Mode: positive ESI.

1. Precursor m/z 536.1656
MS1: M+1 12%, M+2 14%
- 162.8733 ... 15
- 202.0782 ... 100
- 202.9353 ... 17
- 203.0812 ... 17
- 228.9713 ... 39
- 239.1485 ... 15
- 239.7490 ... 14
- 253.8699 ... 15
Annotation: Reads as siloxane background ion. A better scan would help confirm this. Retention time: 26.0 min. CE 23.

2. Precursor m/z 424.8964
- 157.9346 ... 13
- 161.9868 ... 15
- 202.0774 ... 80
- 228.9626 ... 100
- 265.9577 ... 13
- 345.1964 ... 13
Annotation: Reads as inorganic or metal-containing ion. The spectrum may be mixed. Retention time: 26.0 min. CE 23.

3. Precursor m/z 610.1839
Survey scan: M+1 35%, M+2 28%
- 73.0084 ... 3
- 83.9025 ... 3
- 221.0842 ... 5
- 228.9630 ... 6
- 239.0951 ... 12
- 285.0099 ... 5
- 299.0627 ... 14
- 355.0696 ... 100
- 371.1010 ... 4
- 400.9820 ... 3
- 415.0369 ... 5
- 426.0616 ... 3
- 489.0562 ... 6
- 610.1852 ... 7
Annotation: Reads as siloxane background ion. Retention time: 26.0 min. CE 23.

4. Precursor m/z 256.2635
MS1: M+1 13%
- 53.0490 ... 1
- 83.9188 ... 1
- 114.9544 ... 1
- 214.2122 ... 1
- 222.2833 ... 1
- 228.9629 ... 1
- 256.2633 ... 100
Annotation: Ion formula probably C16H34NO+. This ion alone may not settle the call. Retention time: 26.1 min. CE 23.

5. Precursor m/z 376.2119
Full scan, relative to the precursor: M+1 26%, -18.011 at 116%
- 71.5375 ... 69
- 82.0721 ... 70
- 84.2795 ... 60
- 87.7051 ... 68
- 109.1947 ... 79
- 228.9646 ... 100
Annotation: Ion formula probably C21H30NO5+. This ion alone may not settle the call. Much of the strong signal is not assigned to this ion. Retention time: 26.1 min. CE 23.

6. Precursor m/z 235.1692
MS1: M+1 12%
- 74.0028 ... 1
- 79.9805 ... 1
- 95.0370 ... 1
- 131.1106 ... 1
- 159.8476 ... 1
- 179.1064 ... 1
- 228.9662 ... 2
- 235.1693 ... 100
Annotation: Composition C15H23O2+; not identified further. A better scan would help confirm this. Retention time: 26.1 min. CE 23.

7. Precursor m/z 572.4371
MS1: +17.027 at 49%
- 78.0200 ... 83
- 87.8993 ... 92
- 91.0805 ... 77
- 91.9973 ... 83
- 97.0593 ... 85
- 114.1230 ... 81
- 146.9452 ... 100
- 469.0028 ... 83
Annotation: Ion formula probably C28H62NO10+. A better scan would help confirm this. Much of the strong signal is not assigned to this ion. Retention time: 26.2 min. CE 23.

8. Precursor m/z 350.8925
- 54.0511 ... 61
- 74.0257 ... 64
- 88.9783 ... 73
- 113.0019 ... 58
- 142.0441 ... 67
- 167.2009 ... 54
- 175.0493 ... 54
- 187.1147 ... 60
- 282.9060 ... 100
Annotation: Reads as inorganic or metal-containing ion. A better scan would help confirm this. Retention time: 26.2 min. CE 23.

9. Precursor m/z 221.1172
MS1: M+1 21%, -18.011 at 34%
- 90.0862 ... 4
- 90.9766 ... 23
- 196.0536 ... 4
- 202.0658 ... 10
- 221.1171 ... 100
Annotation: Composition C13H17O3+; not identified further. A better scan would help confirm this. Retention time: 26.2 min. CE 23.

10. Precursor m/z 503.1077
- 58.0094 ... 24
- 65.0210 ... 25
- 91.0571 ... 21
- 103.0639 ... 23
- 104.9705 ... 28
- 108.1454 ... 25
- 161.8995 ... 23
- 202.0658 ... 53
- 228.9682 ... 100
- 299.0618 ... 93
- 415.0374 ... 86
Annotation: Reads as siloxane background ion. A better scan would help confirm this. Retention time: 26.2 min. CE 23.

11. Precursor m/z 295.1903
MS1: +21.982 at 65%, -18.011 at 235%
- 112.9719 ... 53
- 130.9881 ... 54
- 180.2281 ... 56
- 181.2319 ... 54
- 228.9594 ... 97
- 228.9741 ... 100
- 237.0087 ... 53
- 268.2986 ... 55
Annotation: Ion formula probably C17H27O4+. This ion alone may not settle the call. Much of the strong signal is not assigned to this ion. Retention time: 26.2 min. CE 23.

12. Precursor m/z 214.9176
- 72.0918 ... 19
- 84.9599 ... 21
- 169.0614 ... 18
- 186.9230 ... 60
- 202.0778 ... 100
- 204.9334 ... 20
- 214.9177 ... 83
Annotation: Ion formula probably C5HClNaO4S+. A better scan would help confirm this. Retention time: 26.2 min. CE 23.

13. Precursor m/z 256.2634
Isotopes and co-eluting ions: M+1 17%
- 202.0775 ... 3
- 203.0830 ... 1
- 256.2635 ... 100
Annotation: Composition C16H34NO+; not identified further. A better scan would help confirm this. Retention time: 26.2 min. CE 23.

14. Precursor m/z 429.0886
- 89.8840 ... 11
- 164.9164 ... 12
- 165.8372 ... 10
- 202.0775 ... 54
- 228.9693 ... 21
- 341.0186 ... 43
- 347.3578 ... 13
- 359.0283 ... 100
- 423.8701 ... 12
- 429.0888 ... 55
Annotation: Reads as siloxane background ion. Retention time: 26.3 min. CE 23.

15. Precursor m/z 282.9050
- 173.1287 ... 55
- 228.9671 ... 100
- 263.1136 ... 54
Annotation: Ion formula probably C8H5KO3PS2+. A better scan would help confirm this. The spectrum may be mixed. Retention time: 26.3 min. CE 23.

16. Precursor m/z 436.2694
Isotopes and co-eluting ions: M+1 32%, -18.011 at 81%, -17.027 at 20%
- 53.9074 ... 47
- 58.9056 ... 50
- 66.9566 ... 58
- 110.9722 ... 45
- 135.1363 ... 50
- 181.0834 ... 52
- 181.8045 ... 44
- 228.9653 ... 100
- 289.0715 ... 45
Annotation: Ion formula probably C24H38NO6+. A better scan would help confirm this. Much of the strong signal is not assigned to this ion. Retention time: 26.3 min. CE 23.

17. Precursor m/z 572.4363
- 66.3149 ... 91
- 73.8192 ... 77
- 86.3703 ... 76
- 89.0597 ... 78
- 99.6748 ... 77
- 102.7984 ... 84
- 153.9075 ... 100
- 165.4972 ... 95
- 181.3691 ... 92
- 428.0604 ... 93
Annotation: Ion formula probably C28H62NO10+. A better scan would help confirm this. Much of the strong signal is not assigned to this ion. Retention time: 26.3 min. CE 23.

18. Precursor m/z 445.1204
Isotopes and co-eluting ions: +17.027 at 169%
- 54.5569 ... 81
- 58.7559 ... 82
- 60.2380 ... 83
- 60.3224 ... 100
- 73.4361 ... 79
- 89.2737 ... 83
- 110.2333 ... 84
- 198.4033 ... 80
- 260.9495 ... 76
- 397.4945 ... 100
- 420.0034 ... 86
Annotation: Reads as siloxane background ion. A better scan would help confirm this. Retention time: 26.4 min. CE 23.

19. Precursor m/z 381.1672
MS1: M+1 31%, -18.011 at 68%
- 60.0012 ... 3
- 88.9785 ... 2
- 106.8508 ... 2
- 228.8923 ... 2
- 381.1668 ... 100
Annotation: Ion formula probably C21H26NaO5+. This ion alone may not settle the call. Retention time: 26.4 min. CE 23.

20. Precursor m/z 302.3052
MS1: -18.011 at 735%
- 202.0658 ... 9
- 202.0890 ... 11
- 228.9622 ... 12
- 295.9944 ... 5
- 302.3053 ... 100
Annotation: Composition C18H40NO2+; not identified further. Retention time: 26.5 min. CE 23.

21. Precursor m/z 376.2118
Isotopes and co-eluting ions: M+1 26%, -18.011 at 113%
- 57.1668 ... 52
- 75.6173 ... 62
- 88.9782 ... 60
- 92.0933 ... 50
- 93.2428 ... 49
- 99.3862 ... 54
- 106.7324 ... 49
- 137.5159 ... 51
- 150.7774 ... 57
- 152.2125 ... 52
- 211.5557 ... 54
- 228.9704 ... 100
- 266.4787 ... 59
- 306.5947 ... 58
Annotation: Ion formula probably C21H30NO5+. This ion alone may not settle the call. Much of the strong signal is not assigned to this ion. Retention time: 26.5 min. CE 23.

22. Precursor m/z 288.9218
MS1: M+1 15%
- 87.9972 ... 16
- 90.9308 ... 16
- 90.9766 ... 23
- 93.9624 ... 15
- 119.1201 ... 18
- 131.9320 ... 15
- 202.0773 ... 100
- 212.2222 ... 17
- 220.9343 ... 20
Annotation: Reads as inorganic or metal-containing ion. A better scan would help confirm this. Retention time: 26.5 min. CE 23.

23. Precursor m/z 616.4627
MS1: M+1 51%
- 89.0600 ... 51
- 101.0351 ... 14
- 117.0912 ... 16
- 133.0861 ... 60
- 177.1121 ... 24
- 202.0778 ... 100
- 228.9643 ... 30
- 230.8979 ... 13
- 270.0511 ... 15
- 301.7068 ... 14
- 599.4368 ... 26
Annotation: Composition C30H66NO11+; not identified further. Retention time: 26.5 min. CE 23.

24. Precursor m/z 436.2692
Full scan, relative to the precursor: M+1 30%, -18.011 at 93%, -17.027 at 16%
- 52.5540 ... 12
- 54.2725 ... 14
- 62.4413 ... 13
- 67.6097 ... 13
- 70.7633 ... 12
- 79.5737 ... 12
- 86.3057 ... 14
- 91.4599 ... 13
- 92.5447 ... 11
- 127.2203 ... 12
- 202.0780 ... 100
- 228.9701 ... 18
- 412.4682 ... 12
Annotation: Ion formula probably C24H38NO6+. Much of the strong signal is not assigned to this ion. Retention time: 26.5 min. CE 23.

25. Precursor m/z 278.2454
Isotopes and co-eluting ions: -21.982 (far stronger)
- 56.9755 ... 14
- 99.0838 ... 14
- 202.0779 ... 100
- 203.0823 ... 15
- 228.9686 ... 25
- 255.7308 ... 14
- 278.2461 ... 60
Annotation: Ion formula probably C16H33NNaO+. This ion alone may not settle the call. Much of the strong signal is not assigned to this ion. Retention time: 26.5 min. CE 23.

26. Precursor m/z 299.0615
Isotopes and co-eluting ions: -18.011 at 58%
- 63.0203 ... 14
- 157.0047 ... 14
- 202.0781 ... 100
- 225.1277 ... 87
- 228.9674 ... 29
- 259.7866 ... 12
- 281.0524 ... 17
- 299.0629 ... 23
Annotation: Ion formula probably C20H12OP+. Possibly formed in the source. Retention time: 26.5 min. CE 23.

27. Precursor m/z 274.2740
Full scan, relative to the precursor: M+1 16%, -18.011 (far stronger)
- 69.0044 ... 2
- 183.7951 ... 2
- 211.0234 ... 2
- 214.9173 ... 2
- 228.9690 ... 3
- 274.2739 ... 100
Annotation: Ion formula probably C16H36NO2+. Retention time: 26.5 min. CE 23.

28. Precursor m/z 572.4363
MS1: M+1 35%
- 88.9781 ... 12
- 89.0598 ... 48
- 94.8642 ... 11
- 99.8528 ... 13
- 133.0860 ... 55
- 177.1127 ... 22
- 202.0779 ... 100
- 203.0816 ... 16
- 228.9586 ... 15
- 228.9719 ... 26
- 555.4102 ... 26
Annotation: Composition C28H62NO10+; not identified further. Retention time: 26.5 min. CE 23.

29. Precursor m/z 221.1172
- 74.0053 ... 1
- 83.9078 ... 1
- 85.0284 ... 3 "C4H5O2+"
- 90.9766 ... 5
- 151.1121 ... 2 "C10H15O+"
- 165.0545 ... 3 "C9H9O3+"
- 175.1111 ... 2 "C12H15O+"
- 212.1745 ... 1
- 221.1172 ... 100 "precursor"
Annotation: Ion formula probably C13H17O3+. Retention time: 26.5 min. CE 23.

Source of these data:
Source: Homo sapiens
Mass spectrometer: Thermo Orbitrap Exploris 240
Preparation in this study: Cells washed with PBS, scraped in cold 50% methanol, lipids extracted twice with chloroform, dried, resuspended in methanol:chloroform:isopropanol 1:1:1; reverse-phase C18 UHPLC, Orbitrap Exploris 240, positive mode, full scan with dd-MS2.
Sample metadata: treatment: HCMV infection (TB40/E-GFP); time: 72 hours post infection; strain: HFF-hTERT fibroblasts; material: cultured fibroblast cells
Dataset: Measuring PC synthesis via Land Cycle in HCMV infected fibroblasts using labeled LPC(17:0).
